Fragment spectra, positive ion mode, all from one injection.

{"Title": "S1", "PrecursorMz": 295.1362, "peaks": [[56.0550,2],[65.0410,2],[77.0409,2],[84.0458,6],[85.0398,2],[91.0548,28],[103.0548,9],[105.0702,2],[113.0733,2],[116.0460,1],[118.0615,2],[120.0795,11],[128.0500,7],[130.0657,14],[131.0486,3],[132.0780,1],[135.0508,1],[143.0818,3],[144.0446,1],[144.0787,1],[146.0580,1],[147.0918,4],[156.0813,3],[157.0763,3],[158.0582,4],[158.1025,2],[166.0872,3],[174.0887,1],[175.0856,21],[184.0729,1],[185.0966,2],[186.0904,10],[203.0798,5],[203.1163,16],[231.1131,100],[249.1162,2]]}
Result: By mass alone: 103.0548 C8H7+, 91.0548 C7H7+. Often a marker: 91.0548 (benzyl or tropylium); isomers are possible. No formula scored well. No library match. It comes off at 4.0 min.

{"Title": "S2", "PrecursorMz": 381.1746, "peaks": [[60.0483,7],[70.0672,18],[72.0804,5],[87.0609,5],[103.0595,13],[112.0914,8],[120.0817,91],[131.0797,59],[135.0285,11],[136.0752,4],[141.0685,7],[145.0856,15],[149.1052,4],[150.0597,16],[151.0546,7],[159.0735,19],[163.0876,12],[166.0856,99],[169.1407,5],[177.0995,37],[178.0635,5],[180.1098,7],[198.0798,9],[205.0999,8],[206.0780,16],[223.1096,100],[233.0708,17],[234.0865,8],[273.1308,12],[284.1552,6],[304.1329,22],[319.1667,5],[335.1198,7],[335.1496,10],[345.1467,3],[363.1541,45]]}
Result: Tentative composition C17H25N4O6+. (p = 0.57). It comes off at 4.0 min.
Peaks: 72.0804: C4H10N+; 120.0817: C8H10N+; 135.0285: C4H7O5+; 136.0752: C8H10NO+; 145.0856: C7H13O3+; 151.0546: C12H7+; 163.0876: C9H11N2O+; 177.0995: C5H13N4O3+; 206.0780: C6H12N3O5+; 223.1096: C11H15N2O3+; 233.0708: C15H9N2O+; 234.0865: C11H12N3O3+; 273.1308: C11H19N3O5+•; 335.1496: C16H21N3O5+•
Candidates for C17H24N4O6 [M+H]+, with the chance of each: 0.10 CC(NC(=O)C(N)CO)C(=O)NCC(=O)NC(Cc1ccccc1)C(=O)O; 0.04 CC(O)C(N)C(=O)NCC(=O)NCC(=O)NC(Cc1ccccc1)C(=O)O (in silico); 0.86 other

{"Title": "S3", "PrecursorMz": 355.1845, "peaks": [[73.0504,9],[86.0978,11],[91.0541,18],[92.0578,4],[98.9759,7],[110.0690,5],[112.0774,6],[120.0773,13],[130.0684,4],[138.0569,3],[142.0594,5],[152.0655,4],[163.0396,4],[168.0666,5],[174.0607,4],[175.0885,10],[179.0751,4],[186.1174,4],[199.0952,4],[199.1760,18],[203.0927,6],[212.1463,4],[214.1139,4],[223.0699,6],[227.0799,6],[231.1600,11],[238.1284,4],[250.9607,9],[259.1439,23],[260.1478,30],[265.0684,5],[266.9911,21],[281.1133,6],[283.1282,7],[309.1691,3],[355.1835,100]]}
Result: By mass alone: 91.0541 C7H7+, 86.0978 C5H12N+. Often a marker: 91.0541 (benzyl or tropylium), 86.0978 (leucine or isoleucine immonium); isomers are possible. No formula scored well. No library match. It comes off at 4.0 min.

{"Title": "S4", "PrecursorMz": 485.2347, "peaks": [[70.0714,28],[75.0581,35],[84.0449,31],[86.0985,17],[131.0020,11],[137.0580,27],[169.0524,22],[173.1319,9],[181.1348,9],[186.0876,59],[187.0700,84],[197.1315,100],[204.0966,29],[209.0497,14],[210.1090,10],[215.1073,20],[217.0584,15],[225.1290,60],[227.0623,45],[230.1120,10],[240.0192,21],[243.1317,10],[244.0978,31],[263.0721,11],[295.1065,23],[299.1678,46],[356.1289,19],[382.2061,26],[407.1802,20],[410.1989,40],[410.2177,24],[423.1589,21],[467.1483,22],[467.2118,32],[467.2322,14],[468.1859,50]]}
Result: Tentative composition C20H33N6O8+. The call may need more than this one scan. (p = 0.69). It comes off at 4.0 min.
Peaks: 84.0449: C4H6NO+; 173.1319: C13H17+; 181.1348: C10H17N2O+; 186.0876: C7H12N3O3+; 187.0700: C5H9N5O3+•; 210.1090: C6H16N3O5+; 215.1073: C14H15O2+; 225.1290: C16H17O+; 230.1120: C7H14N6O3+•; 243.1317: C6H19N4O6+; 244.0978: C14H14NO3+; 299.1678: C8H23N6O6+; 410.2177: C19H30N4O6+•

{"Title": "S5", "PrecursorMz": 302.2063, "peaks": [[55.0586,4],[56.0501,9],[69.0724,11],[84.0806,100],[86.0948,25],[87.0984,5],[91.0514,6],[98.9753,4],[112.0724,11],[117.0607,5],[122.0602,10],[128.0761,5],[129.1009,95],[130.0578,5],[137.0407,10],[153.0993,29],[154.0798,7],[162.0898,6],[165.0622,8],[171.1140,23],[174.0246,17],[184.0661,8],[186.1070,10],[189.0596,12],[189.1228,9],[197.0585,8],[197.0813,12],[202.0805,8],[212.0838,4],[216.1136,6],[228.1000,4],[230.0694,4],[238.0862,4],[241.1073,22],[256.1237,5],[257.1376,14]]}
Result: By mass alone: 84.0806 C5H10N+, 56.0501 C3H6N+. Often a marker: 84.0806 (lysine or pipecolate immonium); isomers are possible. No formula scored well. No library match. It comes off at 4.0 min.

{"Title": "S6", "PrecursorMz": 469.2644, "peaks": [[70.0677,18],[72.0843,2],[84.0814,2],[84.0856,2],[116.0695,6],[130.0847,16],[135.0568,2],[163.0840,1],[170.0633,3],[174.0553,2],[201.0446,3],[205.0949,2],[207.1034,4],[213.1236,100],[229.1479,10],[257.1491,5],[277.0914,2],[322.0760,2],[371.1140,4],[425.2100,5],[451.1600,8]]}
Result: Ion C22H37N4O7+, likely [M+H]+ of C22H36N4O7; structure open. (p = 0.90). It comes off at 4.0 min.
Peaks: 213.1236: C10H17N2O3+; 229.1479: C15H19NO+•; 257.1491: C12H21N2O4+

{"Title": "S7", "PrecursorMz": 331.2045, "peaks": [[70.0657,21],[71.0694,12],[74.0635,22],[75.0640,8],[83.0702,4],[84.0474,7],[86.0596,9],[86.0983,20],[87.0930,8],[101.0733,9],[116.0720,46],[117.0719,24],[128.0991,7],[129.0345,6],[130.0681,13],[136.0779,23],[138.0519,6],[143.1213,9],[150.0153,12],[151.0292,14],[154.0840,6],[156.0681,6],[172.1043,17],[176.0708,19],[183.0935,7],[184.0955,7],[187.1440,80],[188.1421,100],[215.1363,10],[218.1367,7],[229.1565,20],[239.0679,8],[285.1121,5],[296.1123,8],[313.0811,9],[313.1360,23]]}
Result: [M+H]+ of C15H27N3O5; a weak lead is Ile-Thr-Pro, CCC(C)C(N)C(=O)NC(C(=O)N1CCCC1C(=O)O)C(C)O or something close to it. Likely class: Carboxylic acids and derivatives. What was isolated is the M+1 isotope of that ion. (p = 0.51). It comes off at 4.0 min.

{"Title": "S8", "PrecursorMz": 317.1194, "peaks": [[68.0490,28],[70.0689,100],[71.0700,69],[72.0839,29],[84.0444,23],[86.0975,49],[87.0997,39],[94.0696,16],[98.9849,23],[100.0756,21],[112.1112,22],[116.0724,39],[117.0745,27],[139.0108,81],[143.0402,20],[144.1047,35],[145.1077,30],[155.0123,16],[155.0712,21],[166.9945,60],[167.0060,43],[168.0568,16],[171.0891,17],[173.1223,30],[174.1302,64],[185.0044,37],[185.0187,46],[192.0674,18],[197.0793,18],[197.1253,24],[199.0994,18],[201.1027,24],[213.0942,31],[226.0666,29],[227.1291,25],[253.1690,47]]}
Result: By mass alone: 155.0712 C8H11O3+, 145.1077 C5H13N4O+, 112.1112 C7H14N+, 86.0975 C5H12N+, 84.0444 C4H6NO+, 68.0490 C4H6N+. Often a marker: 86.0975 (leucine or isoleucine immonium), 84.0444 (glutamate or glutamine fragment); isomers are possible. No formula scored well. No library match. It comes off at 4.0 min.

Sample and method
Source given for the study: vinegar
MS platform: Agilent 5977B,  TripleTOF5600
Material: commercial vinegar
Data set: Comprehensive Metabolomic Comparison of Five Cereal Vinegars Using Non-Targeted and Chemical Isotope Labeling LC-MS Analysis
Keywords: GC-MS, LC-MS
